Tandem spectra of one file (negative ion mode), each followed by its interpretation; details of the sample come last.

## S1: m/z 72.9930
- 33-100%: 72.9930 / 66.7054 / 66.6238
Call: The ion is C2HO3-. This ion alone may not settle the call. The spectrum may be mixed. Elutes at 8.2 min. Energy setting: 30.

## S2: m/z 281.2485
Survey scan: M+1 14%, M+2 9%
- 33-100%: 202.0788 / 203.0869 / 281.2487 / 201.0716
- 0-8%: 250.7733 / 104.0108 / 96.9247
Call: The ion is C18H33O2-. Some main peaks are unassigned, so the spectrum may be mixed. Elutes at 8.3 min. Energy setting: 40.

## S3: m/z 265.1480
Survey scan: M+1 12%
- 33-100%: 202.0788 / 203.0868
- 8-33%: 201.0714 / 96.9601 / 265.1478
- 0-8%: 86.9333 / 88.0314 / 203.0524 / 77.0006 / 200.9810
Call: The ion is C12H25O4S-. Some main peaks are unassigned, so the spectrum may be mixed. Elutes at 8.3 min. Energy setting: 40.

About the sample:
MS platform: Thermo Orbitrap Exploris 120
Run type: pooled QC
Sample: material: Colon; chromatography: HILIC; Atlantis Premier BEH Z-HILIC Column (2.1 × 100 mm, 1.7 μm)
Study: Metabolic Flux Analysis of Glycolysis and the Pentose Phosphate Pathway Using U-¹³C-Glucose Stable Isotope Tracing in WT type and TIGAR-knockout HIEC-6 cells
Repository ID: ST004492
